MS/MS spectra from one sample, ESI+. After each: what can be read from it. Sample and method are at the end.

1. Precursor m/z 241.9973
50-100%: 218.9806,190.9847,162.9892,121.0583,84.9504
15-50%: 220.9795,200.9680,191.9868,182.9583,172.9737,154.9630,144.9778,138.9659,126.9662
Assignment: Likely inorganic or metal-containing ion. Elutes at 0.7 min.

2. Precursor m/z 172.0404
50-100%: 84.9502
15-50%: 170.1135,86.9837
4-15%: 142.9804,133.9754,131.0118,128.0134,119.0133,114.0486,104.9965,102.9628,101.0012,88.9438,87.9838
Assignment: Composition C5H11NNaO2S+; not identified further. Another ion of the same compound would help confirm this. Much of the strong signal is not assigned to this ion. Elutes at 0.8 min.

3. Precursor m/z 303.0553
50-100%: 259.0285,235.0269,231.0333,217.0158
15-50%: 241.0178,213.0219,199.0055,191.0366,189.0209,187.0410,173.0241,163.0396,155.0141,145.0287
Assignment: Likely metal adduct ion. Elutes at 1.0 min.

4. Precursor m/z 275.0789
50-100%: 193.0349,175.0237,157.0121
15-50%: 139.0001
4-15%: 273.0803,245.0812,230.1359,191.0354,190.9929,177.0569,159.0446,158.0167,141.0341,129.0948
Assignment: Likely metal adduct ion. Elutes at 1.4 min.

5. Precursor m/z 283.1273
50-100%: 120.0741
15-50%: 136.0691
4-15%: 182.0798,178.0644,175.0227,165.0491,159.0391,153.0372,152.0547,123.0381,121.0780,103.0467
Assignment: Ion formula probably C13H19N2O5+. This scan alone may not settle the call. Much of the strong signal is not assigned to this ion. Elutes at 1.4 min.

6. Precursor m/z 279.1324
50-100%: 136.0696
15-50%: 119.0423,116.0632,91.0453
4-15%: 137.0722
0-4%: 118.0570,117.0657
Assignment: Ion formula probably C14H19N2O4+. This scan alone may not settle the call. Much of the strong signal is not assigned to this ion. Elutes at 2.6 min.

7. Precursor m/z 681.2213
50-100%: 681.2214 [precursor]
15-50%: 537.1770 [C20H34NaO15+],487.1421 [C19H28NaO13+]
4-15%: 622.0320,538.1807,488.1482,473.1252 [C18H26NaO13+],349.0937 [C17H17O8+],343.0988 [C13H20NaO9+],217.0636
0-4%: 489.1452,344.1009,329.0791
Assignment: Ion formula probably C26H42NaO19+. Elutes at 3.1 min.

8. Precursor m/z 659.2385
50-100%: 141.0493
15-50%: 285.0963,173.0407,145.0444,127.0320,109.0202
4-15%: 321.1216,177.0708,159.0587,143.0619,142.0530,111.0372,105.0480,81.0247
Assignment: Ion formula probably C26H43O19+. Another ion of the same compound would help confirm this. Much of the strong signal is not assigned to this ion. Elutes at 3.1 min.

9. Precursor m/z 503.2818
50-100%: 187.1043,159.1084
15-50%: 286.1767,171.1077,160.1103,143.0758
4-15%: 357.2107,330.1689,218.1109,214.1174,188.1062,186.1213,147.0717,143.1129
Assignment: Ion formula probably C21H39N6O8+. This scan alone may not settle the call. Elutes at 3.2 min.

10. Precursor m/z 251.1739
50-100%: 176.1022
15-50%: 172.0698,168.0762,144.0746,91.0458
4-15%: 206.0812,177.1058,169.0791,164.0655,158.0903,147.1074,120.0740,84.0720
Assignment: Ion formula probably C14H23N2O2+. This scan alone may not settle the call. Much of the strong signal is not assigned to this ion. Elutes at 3.3 min.

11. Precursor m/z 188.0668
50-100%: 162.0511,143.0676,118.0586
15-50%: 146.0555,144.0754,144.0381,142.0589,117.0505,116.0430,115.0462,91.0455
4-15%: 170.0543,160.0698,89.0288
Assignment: Ion formula probably C6H10N3O4+. May be an in-source fragment. Much of the strong signal is not assigned to this ion. Elutes at 3.4 min.

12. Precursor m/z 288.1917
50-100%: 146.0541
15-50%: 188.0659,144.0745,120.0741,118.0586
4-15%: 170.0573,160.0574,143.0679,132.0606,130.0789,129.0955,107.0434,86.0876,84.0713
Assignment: Composition C13H26N3O4+; not identified further. This scan alone may not settle the call. Much of the strong signal is not assigned to this ion. Elutes at 3.6 min.

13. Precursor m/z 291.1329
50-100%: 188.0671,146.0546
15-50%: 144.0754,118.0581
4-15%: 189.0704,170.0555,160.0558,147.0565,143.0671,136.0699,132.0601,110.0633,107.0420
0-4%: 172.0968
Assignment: Ion formula probably C15H19N2O4+. This scan alone may not settle the call. Much of the strong signal is not assigned to this ion. Elutes at 3.6 min.

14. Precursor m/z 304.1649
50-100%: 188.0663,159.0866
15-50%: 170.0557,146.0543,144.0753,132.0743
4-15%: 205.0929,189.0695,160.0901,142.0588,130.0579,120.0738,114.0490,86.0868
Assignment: Composition C16H22N3O3+; not identified further. This scan alone may not settle the call. Much of the strong signal is not assigned to this ion. Elutes at 3.7 min.

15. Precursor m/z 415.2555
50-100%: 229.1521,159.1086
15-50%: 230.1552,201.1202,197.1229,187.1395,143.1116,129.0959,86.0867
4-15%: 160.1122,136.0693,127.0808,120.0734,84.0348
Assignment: Composition C19H35N4O6+; not identified further. This scan alone may not settle the call. Elutes at 3.8 min.

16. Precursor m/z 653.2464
50-100%: 466.2321,465.2255,344.1711 [C17H30NO2S2+],343.1648
15-50%: 653.2469 [precursor],467.2342,464.2166
4-15%: 589.2962,588.2914 [C33H40N4O6+•],587.2863 [C33H39N4O6+ (H2S2 lost)],531.1789 [C30H31N2O3S2+],530.1822 [C31H32NO3S2+],392.1956 [C23H26N3O3+],345.1766
Assignment: Ion formula probably C33H41N4O6S2+. Elutes at 4.1 min.

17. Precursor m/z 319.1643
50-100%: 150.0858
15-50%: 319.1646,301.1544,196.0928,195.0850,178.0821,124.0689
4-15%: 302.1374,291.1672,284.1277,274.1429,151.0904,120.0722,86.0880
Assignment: Precursor loses NH3 to 302.1374, H2O to 301.1544, CH3NO to 274.1429. Elutes at 4.2 min.

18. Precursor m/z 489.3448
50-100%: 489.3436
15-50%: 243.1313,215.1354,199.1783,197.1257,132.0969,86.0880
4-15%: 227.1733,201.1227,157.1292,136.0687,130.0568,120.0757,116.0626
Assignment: Unknown. Elutes at 4.2 min.

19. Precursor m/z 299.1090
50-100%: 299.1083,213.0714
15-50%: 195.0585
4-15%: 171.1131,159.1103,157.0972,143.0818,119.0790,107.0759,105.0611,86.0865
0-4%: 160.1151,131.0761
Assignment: Ion formula probably C12H20NaO7+. This scan alone may not settle the call. Elutes at 4.3 min.

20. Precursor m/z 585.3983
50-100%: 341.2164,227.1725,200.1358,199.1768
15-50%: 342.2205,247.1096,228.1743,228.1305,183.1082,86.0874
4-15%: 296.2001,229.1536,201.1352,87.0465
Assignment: Ion C28H53N6O7+, likely [M+H]+ of C28H52N6O7; structure open. Elutes at 4.5 min.

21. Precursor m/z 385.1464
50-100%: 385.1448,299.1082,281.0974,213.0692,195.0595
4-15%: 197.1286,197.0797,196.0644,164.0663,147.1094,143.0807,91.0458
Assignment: Candidate ion formulas, none certain: C16H26N4O3PS+ (95% of fragment height). By mass alone: 143.0807 C6H11N2O2+. Elutes at 4.8 min.

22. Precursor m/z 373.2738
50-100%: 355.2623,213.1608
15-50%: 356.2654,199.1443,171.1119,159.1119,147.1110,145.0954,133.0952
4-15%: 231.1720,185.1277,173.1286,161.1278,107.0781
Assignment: Composition C24H37O3+; not identified further. Much of the strong signal is not assigned to this ion. Elutes at 4.9 min.

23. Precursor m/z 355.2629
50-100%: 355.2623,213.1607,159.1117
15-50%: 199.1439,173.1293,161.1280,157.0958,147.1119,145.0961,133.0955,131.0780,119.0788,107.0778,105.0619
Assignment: Composition C24H35O2+; not identified further. Much of the strong signal is not assigned to this ion. Elutes at 4.9 min.

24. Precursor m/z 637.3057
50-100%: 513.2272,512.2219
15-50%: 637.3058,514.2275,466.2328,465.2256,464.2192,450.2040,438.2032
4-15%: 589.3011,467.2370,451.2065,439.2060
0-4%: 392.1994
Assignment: Candidate ion formulas, none certain: C34H45N4O6S+ (100% of fragment height). Elutes at 5.0 min.

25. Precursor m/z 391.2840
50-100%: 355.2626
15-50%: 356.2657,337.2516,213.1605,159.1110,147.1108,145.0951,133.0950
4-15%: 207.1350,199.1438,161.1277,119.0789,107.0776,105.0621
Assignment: Ion C24H39O4+, likely [M+H]+ of C24H38O4; structure open. Much of the strong signal is not assigned to this ion. Elutes at 5.1 min.

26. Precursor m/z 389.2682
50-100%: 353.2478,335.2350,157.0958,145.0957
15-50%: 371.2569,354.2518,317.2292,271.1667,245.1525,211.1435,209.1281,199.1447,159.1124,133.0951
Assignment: Ion C24H37O4+, likely [M+H]+ of C24H36O4; structure open. Much of the strong signal is not assigned to this ion. Elutes at 5.3 min.

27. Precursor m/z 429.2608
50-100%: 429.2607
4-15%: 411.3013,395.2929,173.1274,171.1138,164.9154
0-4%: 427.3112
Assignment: Composition C24H38NaO5+; not identified further. This scan alone may not settle the call. Elutes at 5.4 min.

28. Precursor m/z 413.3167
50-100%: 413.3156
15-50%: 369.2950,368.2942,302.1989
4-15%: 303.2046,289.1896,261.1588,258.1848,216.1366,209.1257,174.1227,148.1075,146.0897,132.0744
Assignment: Precursor loses CH3NO to 368.2942. By mass alone: 148.1075 C5H14N3O2+. Elutes at 5.6 min.

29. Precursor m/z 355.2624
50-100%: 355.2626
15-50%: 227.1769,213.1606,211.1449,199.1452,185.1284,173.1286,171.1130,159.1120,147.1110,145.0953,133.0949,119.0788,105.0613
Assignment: Composition C24H35O2+; not identified further. Much of the strong signal is not assigned to this ion. Elutes at 5.7 min.

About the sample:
Organism: Kyphosus cinerascens
Mass spectrometer: maXis
Preparation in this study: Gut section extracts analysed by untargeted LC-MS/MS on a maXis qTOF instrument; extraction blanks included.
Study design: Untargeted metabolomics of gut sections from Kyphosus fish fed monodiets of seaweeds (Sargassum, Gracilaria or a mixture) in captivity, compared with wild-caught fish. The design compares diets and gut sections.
Treatment: wild diet
Material: gut (foregut or midgut)
Setting: wild-caught
Dataset: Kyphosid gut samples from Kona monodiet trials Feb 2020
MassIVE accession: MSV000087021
